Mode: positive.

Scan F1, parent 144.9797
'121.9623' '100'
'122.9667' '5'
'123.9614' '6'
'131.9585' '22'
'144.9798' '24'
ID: Reads as inorganic or metal-containing ion. Estimated probability 0.80. Observed at 439 s.

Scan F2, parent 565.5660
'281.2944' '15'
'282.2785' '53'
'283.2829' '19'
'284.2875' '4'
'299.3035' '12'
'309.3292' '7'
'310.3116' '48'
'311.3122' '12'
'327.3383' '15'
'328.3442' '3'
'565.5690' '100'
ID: [M+H]+ of C36H72N2O2; probably N-[2-(hexadecanoylamino)ethyl]octadecanamide, CCCCCCCCCCCCCCCCCC(=O)NCCNC(=O)CCCCCCCCCCCCCCC or a near isomer. Estimated probability 0.72. Observed at 440 s.
Ranked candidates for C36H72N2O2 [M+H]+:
- N-[2-(hexadecanoylamino)ethyl]octadecanamide, CCCCCCCCCCCCCCCCCC(=O)NCCNC(=O)CCCCCCCCCCCCCCC 72%
- something else 28%
Fragment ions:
- m/z 565.5690 C36H73N2O2+ precursor
- m/z 327.3383 C20H43N2O+
- m/z 310.3116 C20H40NO+
- m/z 299.3035 C18H39N2O+
- m/z 282.2785 C18H36NO+
- m/z 281.2944 C18H37N2+

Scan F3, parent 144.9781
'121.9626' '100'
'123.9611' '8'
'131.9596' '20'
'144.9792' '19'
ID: Reads as inorganic or metal-containing ion. A better scan would help confirm this. Estimated probability 0.69. Observed at 440 s.

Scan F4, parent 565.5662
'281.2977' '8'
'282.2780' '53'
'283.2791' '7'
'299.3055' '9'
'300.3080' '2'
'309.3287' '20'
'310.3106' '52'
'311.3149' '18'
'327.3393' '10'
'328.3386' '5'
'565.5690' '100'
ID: [M+H]+ of C36H72N2O2; probably N-[2-(hexadecanoylamino)ethyl]octadecanamide, CCCCCCCCCCCCCCCCCC(=O)NCCNC(=O)CCCCCCCCCCCCCCC or a near isomer. Class: Fatty Acyls. A better scan would help confirm this. Estimated probability 0.74. Observed at 441 s.
Ranked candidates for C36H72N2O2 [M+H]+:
- N-[2-(hexadecanoylamino)ethyl]octadecanamide, CCCCCCCCCCCCCCCCCC(=O)NCCNC(=O)CCCCCCCCCCCCCCC 74%
- something else 26%
Fragment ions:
- m/z 565.5690 C36H73N2O2+ precursor
- m/z 310.3106 C20H40NO+
- m/z 299.3055 C18H39N2O+
- m/z 282.2780 C18H36NO+

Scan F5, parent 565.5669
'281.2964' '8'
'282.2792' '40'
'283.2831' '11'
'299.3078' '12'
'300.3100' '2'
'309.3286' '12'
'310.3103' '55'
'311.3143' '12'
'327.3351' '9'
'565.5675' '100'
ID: [M+H]+ of C36H72N2O2; probably N-[2-(hexadecanoylamino)ethyl]octadecanamide, CCCCCCCCCCCCCCCCCC(=O)NCCNC(=O)CCCCCCCCCCCCCCC or a near isomer. Class: Fatty Acyls. Estimated probability 0.73. Observed at 443 s.
Ranked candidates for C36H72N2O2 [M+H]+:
- N-[2-(hexadecanoylamino)ethyl]octadecanamide, CCCCCCCCCCCCCCCCCC(=O)NCCNC(=O)CCCCCCCCCCCCCCC 73%
- something else 27%
Fragment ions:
- m/z 565.5675 C36H73N2O2+ precursor
- m/z 327.3351 C20H43N2O+
- m/z 310.3103 C20H40NO+
- m/z 282.2792 C18H36NO+
- m/z 281.2964 C18H37N2+

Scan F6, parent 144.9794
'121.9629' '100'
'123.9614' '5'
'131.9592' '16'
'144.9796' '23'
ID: Reads as inorganic or metal-containing ion. A better scan would help confirm this. Estimated probability 0.62. Observed at 444 s.

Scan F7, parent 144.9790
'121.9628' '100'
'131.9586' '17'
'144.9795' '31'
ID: Reads as inorganic or metal-containing ion. A better scan would help confirm this. Estimated probability 0.70. Observed at 445 s.

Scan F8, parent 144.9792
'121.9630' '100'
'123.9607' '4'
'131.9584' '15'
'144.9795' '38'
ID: Reads as inorganic or metal-containing ion. A better scan would help confirm this. Estimated probability 0.70. Observed at 446 s.

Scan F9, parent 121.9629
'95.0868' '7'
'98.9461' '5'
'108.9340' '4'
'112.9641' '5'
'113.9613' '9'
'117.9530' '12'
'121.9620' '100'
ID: Reads as inorganic or metal-containing ion. Estimated probability 0.80. Observed at 446 s.

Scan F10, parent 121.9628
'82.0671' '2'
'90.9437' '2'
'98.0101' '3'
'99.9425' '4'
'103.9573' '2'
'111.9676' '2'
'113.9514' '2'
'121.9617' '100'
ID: Reads as inorganic or metal-containing ion. A better scan would help confirm this. Estimated probability 0.78. Observed at 448 s.

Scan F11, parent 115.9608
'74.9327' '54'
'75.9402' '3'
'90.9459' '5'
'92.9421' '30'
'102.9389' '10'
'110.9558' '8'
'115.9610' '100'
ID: Reads as inorganic or metal-containing ion. Estimated probability 0.80. Observed at 448 s.

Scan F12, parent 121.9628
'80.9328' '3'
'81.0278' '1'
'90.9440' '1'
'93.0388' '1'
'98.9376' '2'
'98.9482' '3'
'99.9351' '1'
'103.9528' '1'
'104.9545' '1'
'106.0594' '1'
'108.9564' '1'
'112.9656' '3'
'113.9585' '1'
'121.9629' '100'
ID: Reads as inorganic or metal-containing ion. A better scan would help confirm this. Estimated probability 0.76. Observed at 449 s.

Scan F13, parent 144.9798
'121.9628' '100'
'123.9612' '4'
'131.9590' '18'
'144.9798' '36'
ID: Reads as inorganic or metal-containing ion. A better scan would help confirm this. Estimated probability 0.74. Observed at 449 s.

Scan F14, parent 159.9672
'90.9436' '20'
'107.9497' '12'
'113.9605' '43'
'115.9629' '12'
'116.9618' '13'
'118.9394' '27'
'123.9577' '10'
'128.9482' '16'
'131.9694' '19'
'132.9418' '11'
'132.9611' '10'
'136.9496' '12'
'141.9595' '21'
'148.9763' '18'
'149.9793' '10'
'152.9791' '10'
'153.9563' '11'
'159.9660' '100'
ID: Reads as inorganic or metal-containing ion. A better scan would help confirm this. Estimated probability 0.78. Observed at 451 s.

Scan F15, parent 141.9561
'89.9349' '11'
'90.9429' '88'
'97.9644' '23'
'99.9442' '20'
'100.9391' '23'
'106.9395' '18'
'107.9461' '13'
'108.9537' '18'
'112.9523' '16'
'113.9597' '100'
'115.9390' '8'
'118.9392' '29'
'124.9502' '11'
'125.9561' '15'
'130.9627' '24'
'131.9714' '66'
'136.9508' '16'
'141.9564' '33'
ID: Reads as inorganic or metal-containing ion. Estimated probability 0.80. Observed at 451 s.

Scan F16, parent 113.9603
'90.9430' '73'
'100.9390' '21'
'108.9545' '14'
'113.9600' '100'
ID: Reads as inorganic or metal-containing ion. Estimated probability 0.80. Observed at 451 s.

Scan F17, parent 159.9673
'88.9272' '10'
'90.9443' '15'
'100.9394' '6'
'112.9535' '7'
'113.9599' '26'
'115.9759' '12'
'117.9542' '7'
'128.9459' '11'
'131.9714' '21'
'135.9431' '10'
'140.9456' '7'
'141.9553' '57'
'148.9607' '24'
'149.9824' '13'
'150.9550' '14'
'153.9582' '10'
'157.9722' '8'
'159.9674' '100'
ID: Reads as inorganic or metal-containing ion. Estimated probability 0.80. Observed at 451 s.

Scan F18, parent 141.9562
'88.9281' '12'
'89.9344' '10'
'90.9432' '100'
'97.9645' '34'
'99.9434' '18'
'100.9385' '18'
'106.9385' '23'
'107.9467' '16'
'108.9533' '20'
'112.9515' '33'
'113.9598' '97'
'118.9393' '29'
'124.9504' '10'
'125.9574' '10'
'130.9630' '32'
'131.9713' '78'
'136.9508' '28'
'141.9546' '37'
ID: Reads as inorganic or metal-containing ion. Estimated probability 0.80. Observed at 451 s.

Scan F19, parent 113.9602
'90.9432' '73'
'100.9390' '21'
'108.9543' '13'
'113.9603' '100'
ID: Reads as inorganic or metal-containing ion. Estimated probability 0.80. Observed at 451 s.

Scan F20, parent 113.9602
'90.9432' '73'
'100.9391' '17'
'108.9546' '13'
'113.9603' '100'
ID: Reads as inorganic or metal-containing ion. Estimated probability 0.80. Observed at 452 s.

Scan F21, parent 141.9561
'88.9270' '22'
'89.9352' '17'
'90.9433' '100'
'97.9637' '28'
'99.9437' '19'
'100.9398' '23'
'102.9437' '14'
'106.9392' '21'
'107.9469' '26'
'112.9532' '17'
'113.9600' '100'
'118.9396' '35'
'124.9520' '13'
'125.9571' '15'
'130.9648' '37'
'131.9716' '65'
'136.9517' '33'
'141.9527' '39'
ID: Reads as inorganic or metal-containing ion. Estimated probability 0.80. Observed at 452 s.

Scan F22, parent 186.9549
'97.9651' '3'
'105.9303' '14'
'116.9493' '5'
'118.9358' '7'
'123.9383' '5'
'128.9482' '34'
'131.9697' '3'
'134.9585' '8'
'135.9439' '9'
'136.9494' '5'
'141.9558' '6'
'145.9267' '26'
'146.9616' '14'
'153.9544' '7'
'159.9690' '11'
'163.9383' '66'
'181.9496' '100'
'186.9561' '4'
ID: Reads as inorganic or metal-containing ion. Estimated probability 0.80. Observed at 455 s.

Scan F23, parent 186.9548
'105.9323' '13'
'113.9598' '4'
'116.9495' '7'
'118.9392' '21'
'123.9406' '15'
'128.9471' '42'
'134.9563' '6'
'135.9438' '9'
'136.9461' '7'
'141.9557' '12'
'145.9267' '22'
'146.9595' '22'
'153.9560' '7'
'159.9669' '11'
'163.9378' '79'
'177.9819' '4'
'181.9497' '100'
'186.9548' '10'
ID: Reads as inorganic or metal-containing ion. Estimated probability 0.80. Observed at 456 s.

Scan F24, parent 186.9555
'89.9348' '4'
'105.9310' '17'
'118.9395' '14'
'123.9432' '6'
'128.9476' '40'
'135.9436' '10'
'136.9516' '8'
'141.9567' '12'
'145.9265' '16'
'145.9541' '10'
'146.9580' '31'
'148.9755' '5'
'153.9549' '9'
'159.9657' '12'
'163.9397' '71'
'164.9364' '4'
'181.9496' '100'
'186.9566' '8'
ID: Reads as inorganic or metal-containing ion. Estimated probability 0.80. Observed at 457 s.

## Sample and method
Organism or sample type: Homo sapiens
Mass spectrometer: maXis
Material: skin
Clinical group: healthy
Dataset: DrugMetabolism
Keywords: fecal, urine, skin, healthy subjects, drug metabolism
